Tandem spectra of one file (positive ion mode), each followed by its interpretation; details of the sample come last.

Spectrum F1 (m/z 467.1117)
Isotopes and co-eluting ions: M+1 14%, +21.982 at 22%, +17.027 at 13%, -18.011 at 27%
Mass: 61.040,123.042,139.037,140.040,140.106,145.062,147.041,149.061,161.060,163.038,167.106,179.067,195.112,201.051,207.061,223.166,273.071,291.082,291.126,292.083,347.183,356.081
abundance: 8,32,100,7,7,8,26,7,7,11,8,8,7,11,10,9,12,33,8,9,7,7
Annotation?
Composition C21H23O12+; not identified further. A better scan would help confirm this. Elutes at 6.6 min. Collision energy 20.
Chance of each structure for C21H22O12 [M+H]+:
- Epicatechin-3'-glucuronide, O=C(O)C1OC(Oc2cc(C3Oc4cc(O)cc(O)c4CC3O)ccc2O)C(O)C(O)C1O: 0.04
- Epicatechin-7-glucuronide, O=C(O)C1OC(Oc2cc(O)c3c(c2)OC(c2ccc(O)c(O)c2)C(O)C3)C(O)C(O)C1O: 0.03
- Epicatechin-4'-glucuronide, O=C(O)C1OC(Oc2ccc(C3Oc4cc(O)cc(O)c4CC3O)cc2O)C(O)C(O)C1O: 0.03
- Epicatechin 3-glucuronide, O=C(O)C1OC(OC2Cc3c(O)cc(O)cc3OC2c2ccc(O)c(O)c2)C(O)C(O)C1O: 0.03
- other: 0.87
Annotated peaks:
- m/z 291.082 C15H15O6+
- m/z 167.106 C10H15O2+
- m/z 163.038 C9H7O3+
- m/z 161.060 C10H9O2+
- m/z 149.061 C9H9O2+
- m/z 145.062 C10H9O+
- m/z 139.037 C7H7O3+
- m/z 123.042 C7H7O2+

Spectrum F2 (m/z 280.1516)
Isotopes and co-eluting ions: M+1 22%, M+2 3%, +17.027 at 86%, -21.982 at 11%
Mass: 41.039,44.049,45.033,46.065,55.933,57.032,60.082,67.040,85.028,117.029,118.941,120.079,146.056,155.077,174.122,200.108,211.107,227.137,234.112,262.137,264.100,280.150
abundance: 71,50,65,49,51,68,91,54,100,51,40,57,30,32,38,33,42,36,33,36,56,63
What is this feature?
A weak lead: CAR 6:1, C13H23NO4, [M+Na]+. This ion alone may not settle the call. Elutes at 6.7 min. Collision energy 20.
Annotated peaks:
- m/z 280.150 C13H23NNaO4+ (precursor)
- m/z 262.137 C13H21NNaO3+
- m/z 146.056 C7H9NNaO+
- m/z 117.029 C6H6NaO+
- m/z 85.028 C4H5O2+
- m/z 60.082 C3H10N+
- m/z 57.032 C3H5O+
- m/z 46.065 C2H8N+
- m/z 45.033 C2H5O+
- m/z 44.049 C2H6N+
- m/z 41.039 C3H5+

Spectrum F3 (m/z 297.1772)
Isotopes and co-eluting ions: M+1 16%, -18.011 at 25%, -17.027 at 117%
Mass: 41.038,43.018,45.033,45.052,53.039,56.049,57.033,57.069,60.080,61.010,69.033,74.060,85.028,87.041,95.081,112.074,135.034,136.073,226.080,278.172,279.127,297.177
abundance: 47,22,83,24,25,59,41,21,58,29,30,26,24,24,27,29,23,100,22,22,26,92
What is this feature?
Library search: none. No confident formula. Small ions: 74.060 C3H8NO+, 60.080 C3H10N+, 57.069 C4H9+, 57.033 C3H5O+, 56.049 C3H6N+, 53.039 C4H5+, 45.033 C2H5O+, 43.018 C2H3O+, 41.038 C3H5+. Elutes at 6.7 min. Collision energy 20.

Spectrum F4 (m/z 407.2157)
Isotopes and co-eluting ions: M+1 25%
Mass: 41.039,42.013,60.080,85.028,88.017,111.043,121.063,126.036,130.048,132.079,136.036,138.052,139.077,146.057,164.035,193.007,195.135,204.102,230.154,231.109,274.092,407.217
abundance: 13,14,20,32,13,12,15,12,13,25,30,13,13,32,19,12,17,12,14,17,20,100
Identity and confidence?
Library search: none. Formula candidates: C21H31N2O6+ (score 0.25, explains 87%). Small ions: 60.080 C3H10N+, 41.039 C3H5+. Elutes at 6.6 min. Collision energy 20.

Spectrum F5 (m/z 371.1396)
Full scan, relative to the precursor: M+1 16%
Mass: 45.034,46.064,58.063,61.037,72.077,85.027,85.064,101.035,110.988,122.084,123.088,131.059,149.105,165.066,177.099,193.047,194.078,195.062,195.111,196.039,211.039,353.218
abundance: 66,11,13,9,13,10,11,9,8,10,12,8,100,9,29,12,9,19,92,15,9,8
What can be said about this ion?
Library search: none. No confident formula. Precursor loses C6H8O6 to 195.111. Small ions: 58.063 C3H8N+, 46.064 C2H8N+, 45.034 C2H5O+. Elutes at 6.6 min. Collision energy 20.

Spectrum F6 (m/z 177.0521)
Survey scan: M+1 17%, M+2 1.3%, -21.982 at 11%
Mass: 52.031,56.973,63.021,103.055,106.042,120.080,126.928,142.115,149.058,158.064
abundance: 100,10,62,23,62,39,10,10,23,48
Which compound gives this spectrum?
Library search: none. Formula candidates: C10H9O3+ (score 0.70, explains 61%). Under C10H9O3+: assigned ions: 149.058 C9H9O2+, 103.055 C8H7+, 63.021 C5H3+. Precursor loses CO to 149.058. Elutes at 6.7 min. Collision energy 20.

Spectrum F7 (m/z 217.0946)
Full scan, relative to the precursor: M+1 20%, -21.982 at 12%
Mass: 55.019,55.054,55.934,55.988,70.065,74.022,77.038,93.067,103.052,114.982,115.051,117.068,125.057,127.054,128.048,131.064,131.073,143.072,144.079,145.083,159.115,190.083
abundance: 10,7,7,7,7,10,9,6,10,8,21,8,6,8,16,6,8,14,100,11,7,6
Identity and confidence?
Ion formula probably C12H13N2O2+. Elutes at 6.6 min. Collision energy 20.
Annotated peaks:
- m/z 190.083 C11H12NO2+
- m/z 144.079 C10H10N+
- m/z 128.048 C9H6N+
- m/z 127.054 C10H7+
- m/z 117.068 C9H9+
- m/z 115.051 C4H7N2O2+
- m/z 77.038 C6H5+
- m/z 74.022 C2H4NO2+
- m/z 70.065 C4H8N+
- m/z 55.054 C4H7+
- m/z 55.019 C3H3O+

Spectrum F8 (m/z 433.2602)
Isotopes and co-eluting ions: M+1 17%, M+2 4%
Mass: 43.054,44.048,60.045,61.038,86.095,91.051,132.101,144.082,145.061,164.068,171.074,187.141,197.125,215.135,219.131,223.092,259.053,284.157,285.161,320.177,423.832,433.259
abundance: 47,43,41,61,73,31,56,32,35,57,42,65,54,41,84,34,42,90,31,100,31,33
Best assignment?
Ion formula probably C19H37N4O7+. A better scan would help confirm this. Elutes at 6.6 min. Collision energy 20.
Annotated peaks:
- m/z 433.259 C19H37N4O7+ (precursor)
- m/z 320.177 C13H26N3O6+
- m/z 223.092 C7H15N2O6+
- m/z 219.131 C9H19N2O4+
- m/z 215.135 C10H19N2O3+
- m/z 171.074 C7H11N2O3+
- m/z 145.061 C5H9N2O3+
- m/z 144.082 C10H10N+
- m/z 132.101 C6H14NO2+
- m/z 91.051 C2H7N2O2+
- m/z 86.095 C5H12N+
- m/z 60.045 C2H6NO+
- m/z 44.048 C2H6N+
- m/z 43.054 C3H7+

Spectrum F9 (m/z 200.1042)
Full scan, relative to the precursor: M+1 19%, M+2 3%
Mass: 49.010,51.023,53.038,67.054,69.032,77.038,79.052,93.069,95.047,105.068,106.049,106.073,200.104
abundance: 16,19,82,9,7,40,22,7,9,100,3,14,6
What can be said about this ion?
Ion formula probably C13H14NO+. The call may need more than this one scan. Elutes at 6.6 min. Collision energy 20.
Annotated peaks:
- m/z 200.104 C13H14NO+ (precursor)
- m/z 105.068 C8H9+
- m/z 95.047 C6H7O+
- m/z 93.069 C7H9+
- m/z 79.052 C6H7+
- m/z 77.038 C6H5+
- m/z 69.032 C4H5O+
- m/z 67.054 C5H7+
- m/z 53.038 C4H5+
- m/z 51.023 C4H3+

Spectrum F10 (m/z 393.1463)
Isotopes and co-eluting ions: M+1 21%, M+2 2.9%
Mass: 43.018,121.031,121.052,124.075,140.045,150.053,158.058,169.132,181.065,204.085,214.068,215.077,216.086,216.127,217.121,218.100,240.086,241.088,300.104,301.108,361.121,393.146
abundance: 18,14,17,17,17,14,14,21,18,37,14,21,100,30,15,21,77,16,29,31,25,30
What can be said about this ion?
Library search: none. Formula candidates: C19H25N2O5S+ (score 0.35, explains 100%). Precursor loses CH4O to 361.121. Small ions: 43.018 C2H3O+. Elutes at 6.6 min. Collision energy 20.

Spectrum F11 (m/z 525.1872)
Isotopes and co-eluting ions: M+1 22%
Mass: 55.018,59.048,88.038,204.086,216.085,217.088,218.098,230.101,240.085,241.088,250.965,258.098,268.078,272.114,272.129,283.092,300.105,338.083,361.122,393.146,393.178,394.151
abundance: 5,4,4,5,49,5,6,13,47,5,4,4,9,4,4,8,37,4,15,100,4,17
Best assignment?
Tentatively COC(=O)NC(C(=O)OC)C(O)Cc1c(C)nc2n(C)c3c(ncn3C3OC(CO)C(O)C3O)c(=O)n12 (C21H28N6O10, [M+H]+). Elutes at 6.6 min. Collision energy 20.
Chance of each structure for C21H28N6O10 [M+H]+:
- COC(=O)NC(C(=O)OC)C(O)Cc1c(C)nc2n(C)c3c(ncn3C3OC(CO)C(O)C3O)c(=O)n12: 0.54
- other: 0.46
Annotated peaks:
- m/z 88.038 C3H6NO2+
- m/z 55.018 C3H3O+

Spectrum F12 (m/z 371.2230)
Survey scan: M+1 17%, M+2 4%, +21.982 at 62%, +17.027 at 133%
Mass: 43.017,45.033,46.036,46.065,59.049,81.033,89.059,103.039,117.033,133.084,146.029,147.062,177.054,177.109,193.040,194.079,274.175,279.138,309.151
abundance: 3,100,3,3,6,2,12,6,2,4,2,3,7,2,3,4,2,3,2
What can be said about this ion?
C16H35O9+; most likely C16H34O9 as [M+H]+. No structure assigned. Likely class: Organooxygen compounds. Elutes at 6.7 min. Collision energy 20.
Chance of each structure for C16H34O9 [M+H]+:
- Octaethylene glycol, OCCOCCOCCOCCOCCOCCOCCOCCO: 0.17
- other: 0.83
Annotated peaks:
- m/z 177.054 C10H9O3+
- m/z 133.084 C6H13O3+
- m/z 103.039 C4H7O3+
- m/z 89.059 C4H9O2+
- m/z 59.049 C3H7O+
- m/z 45.033 C2H5O+

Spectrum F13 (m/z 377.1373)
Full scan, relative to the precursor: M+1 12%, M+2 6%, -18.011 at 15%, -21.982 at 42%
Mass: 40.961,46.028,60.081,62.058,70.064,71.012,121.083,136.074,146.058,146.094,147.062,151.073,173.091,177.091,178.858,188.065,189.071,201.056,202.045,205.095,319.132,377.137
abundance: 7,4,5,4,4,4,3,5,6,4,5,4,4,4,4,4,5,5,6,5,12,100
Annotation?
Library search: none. No confident formula. Small ions: 71.012 C3H3O2+, 70.064 C4H8N+, 62.058 C2H8NO+, 60.081 C3H10N+. Possible markers: 70.064 (proline immonium). Elutes at 6.7 min. Collision energy 20.

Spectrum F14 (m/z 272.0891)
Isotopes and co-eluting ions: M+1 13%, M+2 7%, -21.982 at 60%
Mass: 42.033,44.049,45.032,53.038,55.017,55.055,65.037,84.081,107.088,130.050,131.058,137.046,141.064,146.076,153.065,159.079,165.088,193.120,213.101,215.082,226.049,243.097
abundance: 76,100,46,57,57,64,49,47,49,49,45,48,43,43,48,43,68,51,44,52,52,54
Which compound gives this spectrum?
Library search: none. No confident formula. Precursor loses C2H6O to 226.049. Small ions: 84.081 C5H10N+, 55.055 C4H7+, 55.017 C3H3O+, 45.032 C2H5O+, 44.049 C2H6N+, 42.033 C2H4N+. Possible markers: 84.081 (lysine or pipecolate immonium). Elutes at 6.6 min. Collision energy 20.

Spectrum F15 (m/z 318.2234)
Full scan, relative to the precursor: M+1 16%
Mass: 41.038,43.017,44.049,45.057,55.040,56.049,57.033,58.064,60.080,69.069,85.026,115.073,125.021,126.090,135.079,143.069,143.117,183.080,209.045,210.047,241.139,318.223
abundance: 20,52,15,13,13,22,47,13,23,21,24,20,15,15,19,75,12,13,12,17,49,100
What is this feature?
Ion formula probably C16H32NO5+. A better scan would help confirm this. Elutes at 6.6 min. Collision energy 20.
Annotated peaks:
- m/z 318.223 C16H32NO5+ (precursor)
- m/z 143.069 C7H11O3+
- m/z 135.079 C9H11O+
- m/z 126.090 C7H12NO+
- m/z 125.021 C6H5O3+
- m/z 115.073 C6H11O2+
- m/z 85.026 C4H5O2+
- m/z 69.069 C5H9+
- m/z 60.080 C3H10N+
- m/z 58.064 C3H8N+
- m/z 57.033 C3H5O+
- m/z 56.049 C3H6N+
- m/z 44.049 C2H6N+
- m/z 43.017 C2H3O+
- m/z 41.038 C3H5+

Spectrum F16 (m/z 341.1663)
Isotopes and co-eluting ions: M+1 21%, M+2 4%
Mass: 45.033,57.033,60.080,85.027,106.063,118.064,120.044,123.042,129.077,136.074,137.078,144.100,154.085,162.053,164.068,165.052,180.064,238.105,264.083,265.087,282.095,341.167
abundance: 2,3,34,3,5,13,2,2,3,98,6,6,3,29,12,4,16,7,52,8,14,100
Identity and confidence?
Ion formula probably C16H25N2O6+. Elutes at 6.6 min. Collision energy 20.
Annotated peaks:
- m/z 341.167 C16H25N2O6+ (precursor)
- m/z 282.095 C13H16NO6+
- m/z 264.083 C13H14NO5+
- m/z 238.105 C12H16NO4+
- m/z 180.064 C9H10NO3+
- m/z 165.052 C9H9O3+
- m/z 162.053 C9H8NO2+
- m/z 144.100 C7H14NO2+
- m/z 136.074 C8H10NO+
- m/z 118.064 C8H8N+
- m/z 106.063 C7H8N+
- m/z 60.080 C3H10N+

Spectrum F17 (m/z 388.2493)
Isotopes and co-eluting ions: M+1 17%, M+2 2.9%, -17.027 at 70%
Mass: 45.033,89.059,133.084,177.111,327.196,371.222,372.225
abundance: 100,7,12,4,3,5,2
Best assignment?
Likely Octaethylene glycol, OCCOCCOCCOCCOCCOCCOCCOCCO (C16H34O9, [M+NH4]+). Likely class: Organooxygen compounds. Elutes at 6.6 min. Collision energy 20.
Chance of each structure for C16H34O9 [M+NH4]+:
- Octaethylene glycol, OCCOCCOCCOCCOCCOCCOCCOCCO: 0.72
- other: 0.28
Annotated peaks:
- m/z 371.222 C16H35O9+
- m/z 133.084 C6H13O3+
- m/z 89.059 C4H9O2+
- m/z 45.033 C2H5O+

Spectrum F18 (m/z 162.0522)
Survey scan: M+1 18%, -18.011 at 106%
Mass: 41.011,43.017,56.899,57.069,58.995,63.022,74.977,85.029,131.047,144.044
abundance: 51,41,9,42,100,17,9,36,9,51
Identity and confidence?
Ion formula probably C9H8NO2+. A better scan would help confirm this. Some main peaks are unassigned, so the spectrum may be mixed. Elutes at 6.6 min. Collision energy 20.

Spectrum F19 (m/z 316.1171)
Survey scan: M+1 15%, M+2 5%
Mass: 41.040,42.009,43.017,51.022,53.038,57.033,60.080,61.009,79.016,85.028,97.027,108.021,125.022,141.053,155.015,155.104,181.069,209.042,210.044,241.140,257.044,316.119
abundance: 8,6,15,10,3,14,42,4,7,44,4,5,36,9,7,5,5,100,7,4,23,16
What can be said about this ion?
Ion formula probably C14H22NO5S+. Elutes at 6.7 min. Collision energy 20.
Chance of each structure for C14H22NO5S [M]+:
- CSCc1ccc(C(=O)OC(CC(=O)O)C[N+](C)(C)C)o1 (in silico): 0.19
- other: 0.81
Annotated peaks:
- m/z 316.119 C14H22NO5S+ (precursor)
- m/z 257.044 C11H13O5S+
- m/z 209.042 C10H9O5+
- m/z 181.069 C10H13OS+
- m/z 155.104 C9H15O2+
- m/z 155.015 C7H7O2S+
- m/z 141.053 C7H9O3+
- m/z 125.022 C6H5O3+
- m/z 85.028 C4H5O2+
- m/z 79.016 C5H3O+
- m/z 60.080 C3H10N+
- m/z 57.033 C3H5O+
- m/z 51.022 C4H3+
- m/z 43.017 C2H3O+
- m/z 41.040 C3H5+

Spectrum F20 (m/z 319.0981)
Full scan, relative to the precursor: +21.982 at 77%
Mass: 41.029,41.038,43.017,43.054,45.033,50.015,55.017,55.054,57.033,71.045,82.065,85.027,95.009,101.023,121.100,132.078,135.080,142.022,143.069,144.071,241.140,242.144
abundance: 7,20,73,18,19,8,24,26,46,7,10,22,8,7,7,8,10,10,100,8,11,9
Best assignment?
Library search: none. No confident formula. Precursor loses C6H8O6 to 143.069. Small ions: 82.065 C5H8N+, 57.033 C3H5O+, 55.054 C4H7+, 55.017 C3H3O+, 45.033 C2H5O+, 43.054 C3H7+, 43.017 C2H3O+, 41.038 C3H5+. Elutes at 6.6 min. Collision energy 20.

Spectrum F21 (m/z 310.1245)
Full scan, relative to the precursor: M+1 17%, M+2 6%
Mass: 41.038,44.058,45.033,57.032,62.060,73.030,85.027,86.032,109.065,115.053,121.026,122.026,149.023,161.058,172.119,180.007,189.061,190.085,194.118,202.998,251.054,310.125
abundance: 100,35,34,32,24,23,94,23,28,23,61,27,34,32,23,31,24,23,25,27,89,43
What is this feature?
Ion formula probably C15H20NO6+. A better scan would help confirm this. Elutes at 6.6 min. Collision energy 20.
Annotated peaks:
- m/z 310.125 C15H20NO6+ (precursor)
- m/z 251.054 C12H11O6+
- m/z 194.118 C11H16NO2+
- m/z 190.085 C11H12NO2+
- m/z 161.058 C10H9O2+
- m/z 149.023 C8H5O3+
- m/z 121.026 C7H5O2+
- m/z 115.053 C9H7+
- m/z 109.065 C7H9O+
- m/z 85.027 C4H5O2+
- m/z 73.030 C3H5O2+
- m/z 62.060 C2H8NO+
- m/z 57.032 C3H5O+
- m/z 45.033 C2H5O+
- m/z 41.038 C3H5+

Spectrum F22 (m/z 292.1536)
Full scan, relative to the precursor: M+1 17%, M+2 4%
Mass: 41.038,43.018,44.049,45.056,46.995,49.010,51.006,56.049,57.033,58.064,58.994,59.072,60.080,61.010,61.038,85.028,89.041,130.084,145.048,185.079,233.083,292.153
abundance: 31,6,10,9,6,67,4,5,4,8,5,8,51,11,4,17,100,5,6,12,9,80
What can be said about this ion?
C13H26NO4S+; most likely C13H26NO4S as [M]+. No structure assigned. Likely class: Fatty Acyls. Elutes at 6.6 min. Collision energy 20.
Annotated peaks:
- m/z 292.153 C13H26NO4S+ (precursor)
- m/z 233.083 C10H17O4S+
- m/z 185.079 C9H13O4+
- m/z 145.048 C6H9O4+
- m/z 130.084 C6H12NO2+
- m/z 89.041 C4H9S+
- m/z 85.028 C4H5O2+
- m/z 61.010 C2H5S+
- m/z 60.080 C3H10N+
- m/z 58.994 C2H3S+
- m/z 58.064 C3H8N+
- m/z 56.049 C3H6N+
- m/z 49.010 CH5S+
- m/z 46.995 CH3S+
- m/z 44.049 C2H6N+
- m/z 43.018 C2H3O+
- m/z 41.038 C3H5+

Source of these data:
Source: Homo sapiens
Acquired on: Bruker TIMS tof MS
Extract: FASP filtrate
Material: urine
Run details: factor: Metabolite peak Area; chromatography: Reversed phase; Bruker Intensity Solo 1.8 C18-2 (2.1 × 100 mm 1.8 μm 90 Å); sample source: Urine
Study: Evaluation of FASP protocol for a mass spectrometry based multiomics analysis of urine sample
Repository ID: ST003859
